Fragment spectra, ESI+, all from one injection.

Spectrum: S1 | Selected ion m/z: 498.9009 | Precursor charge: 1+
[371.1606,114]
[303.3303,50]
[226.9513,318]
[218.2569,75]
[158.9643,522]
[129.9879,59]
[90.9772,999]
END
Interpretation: Reads as salt cluster ion (C7H3O10F6Na6+). tR 13.4 min.

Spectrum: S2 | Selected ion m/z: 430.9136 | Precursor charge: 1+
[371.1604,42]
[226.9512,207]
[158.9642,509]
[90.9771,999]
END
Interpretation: Reads as salt cluster ion (C6H6O12Na7+). tR 13.4 min.

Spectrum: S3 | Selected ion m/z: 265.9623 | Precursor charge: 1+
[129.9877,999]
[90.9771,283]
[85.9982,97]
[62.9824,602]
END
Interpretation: Reads as inorganic or metal-containing ion. tR 13.5 min.

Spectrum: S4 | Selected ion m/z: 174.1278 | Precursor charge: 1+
[174.1278,999] "C12H16N+ precursor"
[159.1038,66] "C11H13N+•"
[158.0965,15] "C11H12N+ loss of CH4"
[146.0963,31] "C10H12N+ loss of C2H4"
[145.0890,51] "C10H11N+•"
[144.0806,20] "C10H10N+ loss of C2H6"
[132.0810,250] "C9H10N+ loss of C3H6"
[118.0657,86] "C8H8N+ loss of C4H8"
[106.0653,18] "C7H8N+ loss of C5H8"
[102.0917,83]
[73.0290,101]
END
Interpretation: [M+H]+ of C12H15N, probably 2,2,4-Trimethyl-1,2-dihydroquinoline, CC1=CC(C)(C)Nc2ccccc21. Likely class: Quinolines and derivatives. tR 13.5 min.
Chance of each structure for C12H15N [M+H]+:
2,2,4-Trimethyl-1,2-dihydroquinoline, CC1=CC(C)(C)Nc2ccccc21: 76%
none of these: 24%

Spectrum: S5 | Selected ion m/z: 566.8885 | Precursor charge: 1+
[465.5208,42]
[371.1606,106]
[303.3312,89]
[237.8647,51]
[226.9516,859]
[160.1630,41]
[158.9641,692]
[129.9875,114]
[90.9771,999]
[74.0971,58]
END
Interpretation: Reads as inorganic or metal-containing ion. tR 13.5 min.

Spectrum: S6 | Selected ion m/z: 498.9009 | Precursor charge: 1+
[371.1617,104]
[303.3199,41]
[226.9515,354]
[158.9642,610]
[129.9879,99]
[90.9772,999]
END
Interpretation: Reads as salt cluster ion (C7H3O10F6Na6+). tR 13.5 min.

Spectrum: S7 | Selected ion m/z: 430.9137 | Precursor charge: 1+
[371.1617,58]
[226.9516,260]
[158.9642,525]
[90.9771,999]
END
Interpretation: Reads as salt cluster ion (C6H6O12Na7+). tR 13.5 min.

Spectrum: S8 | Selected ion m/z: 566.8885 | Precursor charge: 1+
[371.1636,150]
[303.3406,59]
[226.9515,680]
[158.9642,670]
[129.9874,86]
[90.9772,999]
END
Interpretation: Reads as inorganic or metal-containing ion. tR 13.6 min.

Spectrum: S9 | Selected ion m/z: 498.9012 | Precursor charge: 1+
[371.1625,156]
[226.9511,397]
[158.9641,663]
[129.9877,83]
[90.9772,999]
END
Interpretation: Reads as salt cluster ion (C7H3O10F6Na6+). tR 13.6 min.

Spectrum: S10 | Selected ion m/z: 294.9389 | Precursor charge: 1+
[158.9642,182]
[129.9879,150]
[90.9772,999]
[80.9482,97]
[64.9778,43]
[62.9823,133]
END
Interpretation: Reads as inorganic or metal-containing ion. tR 13.6 min.

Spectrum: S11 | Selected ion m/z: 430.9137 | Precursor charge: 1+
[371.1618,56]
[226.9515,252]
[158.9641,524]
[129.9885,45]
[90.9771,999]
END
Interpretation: Reads as salt cluster ion (C6H6O12Na7+). tR 13.6 min.

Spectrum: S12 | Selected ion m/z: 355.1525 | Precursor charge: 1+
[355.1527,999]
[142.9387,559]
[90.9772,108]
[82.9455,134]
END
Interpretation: Reads as siloxane background ion. This scan alone may not settle the call. tR 13.6 min.

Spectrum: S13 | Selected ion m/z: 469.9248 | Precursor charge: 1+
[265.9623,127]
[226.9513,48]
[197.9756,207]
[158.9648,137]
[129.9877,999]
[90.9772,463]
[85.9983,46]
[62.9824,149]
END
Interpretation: Reads as inorganic or metal-containing ion. tR 13.6 min.

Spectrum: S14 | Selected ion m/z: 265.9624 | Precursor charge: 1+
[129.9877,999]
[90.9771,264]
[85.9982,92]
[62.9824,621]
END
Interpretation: Reads as inorganic or metal-containing ion. tR 13.6 min.

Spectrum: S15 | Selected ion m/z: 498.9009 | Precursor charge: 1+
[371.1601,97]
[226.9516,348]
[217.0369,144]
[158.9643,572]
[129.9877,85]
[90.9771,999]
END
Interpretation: Reads as salt cluster ion (C7H3O10F6Na6+). tR 13.7 min.

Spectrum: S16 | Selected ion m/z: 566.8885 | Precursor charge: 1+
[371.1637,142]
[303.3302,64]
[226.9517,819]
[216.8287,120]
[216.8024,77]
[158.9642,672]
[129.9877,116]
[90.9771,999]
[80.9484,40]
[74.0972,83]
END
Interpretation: Reads as inorganic or metal-containing ion. tR 13.7 min.

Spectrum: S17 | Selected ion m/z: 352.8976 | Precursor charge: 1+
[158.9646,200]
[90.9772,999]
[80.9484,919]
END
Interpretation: Reads as inorganic or metal-containing ion. tR 13.7 min.

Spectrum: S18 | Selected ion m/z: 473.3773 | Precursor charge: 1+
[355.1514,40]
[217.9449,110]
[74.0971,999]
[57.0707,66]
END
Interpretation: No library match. Candidate ion formulas, none certain: C26H53N2O3S+ (37% of fragment height). Low-mass fragments fit 74.0971 C4H12N+. tR 13.7 min.

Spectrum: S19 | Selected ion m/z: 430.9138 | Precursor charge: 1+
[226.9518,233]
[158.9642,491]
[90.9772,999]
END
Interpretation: Reads as salt cluster ion (C6H6O12Na7+). tR 13.7 min.

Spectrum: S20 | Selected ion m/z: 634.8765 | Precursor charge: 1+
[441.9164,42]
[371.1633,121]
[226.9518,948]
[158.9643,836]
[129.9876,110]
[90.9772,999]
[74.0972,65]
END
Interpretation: Reads as inorganic or metal-containing ion. tR 13.7 min.

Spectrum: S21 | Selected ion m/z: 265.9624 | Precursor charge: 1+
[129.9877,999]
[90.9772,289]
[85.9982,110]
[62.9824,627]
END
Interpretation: Reads as inorganic or metal-containing ion. tR 13.7 min.

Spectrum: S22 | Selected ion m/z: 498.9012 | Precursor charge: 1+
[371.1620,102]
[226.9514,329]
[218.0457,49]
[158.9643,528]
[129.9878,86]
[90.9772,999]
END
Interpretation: Reads as salt cluster ion (C7H3O10F6Na6+). tR 13.8 min.

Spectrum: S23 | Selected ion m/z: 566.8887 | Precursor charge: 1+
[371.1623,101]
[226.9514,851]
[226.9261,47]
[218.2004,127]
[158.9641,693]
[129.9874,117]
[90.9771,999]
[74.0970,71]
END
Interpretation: Reads as inorganic or metal-containing ion. tR 13.8 min.

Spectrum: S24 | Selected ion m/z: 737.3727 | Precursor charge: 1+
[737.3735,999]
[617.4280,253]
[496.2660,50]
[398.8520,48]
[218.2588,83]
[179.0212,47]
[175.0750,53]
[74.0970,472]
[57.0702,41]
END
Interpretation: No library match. No confident formula. Low-mass fragments fit 74.0970 C4H12N+, 57.0702 C4H9+. tR 13.8 min.

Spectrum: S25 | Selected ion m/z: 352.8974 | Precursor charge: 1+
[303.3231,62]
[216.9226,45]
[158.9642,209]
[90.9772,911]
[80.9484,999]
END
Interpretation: Reads as inorganic or metal-containing ion. tR 13.8 min.

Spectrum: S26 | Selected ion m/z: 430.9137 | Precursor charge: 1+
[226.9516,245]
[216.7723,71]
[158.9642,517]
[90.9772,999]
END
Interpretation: Reads as salt cluster ion (C6H6O12Na7+). tR 13.8 min.

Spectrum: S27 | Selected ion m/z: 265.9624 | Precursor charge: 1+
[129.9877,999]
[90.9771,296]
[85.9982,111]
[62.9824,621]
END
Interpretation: Reads as inorganic or metal-containing ion. tR 13.8 min.

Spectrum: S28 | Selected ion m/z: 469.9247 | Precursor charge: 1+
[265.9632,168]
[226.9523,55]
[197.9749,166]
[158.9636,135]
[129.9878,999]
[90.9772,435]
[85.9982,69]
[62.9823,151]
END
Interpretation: Reads as inorganic or metal-containing ion. tR 13.8 min.

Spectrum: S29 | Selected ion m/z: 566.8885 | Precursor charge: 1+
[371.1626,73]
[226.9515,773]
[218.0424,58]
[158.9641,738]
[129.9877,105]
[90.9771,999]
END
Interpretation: Reads as inorganic or metal-containing ion. tR 13.9 min.

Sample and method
Source given for the study: environmental samples
Instrument: Q Exactive HF
Preparation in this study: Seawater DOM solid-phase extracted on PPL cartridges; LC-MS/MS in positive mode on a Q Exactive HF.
Extract: PPL solid-phase extraction
Material: seawater dissolved organic matter
Method: LC-MS/MS positive mode, Q Exactive HF
Setting: ocean cast 12
Title: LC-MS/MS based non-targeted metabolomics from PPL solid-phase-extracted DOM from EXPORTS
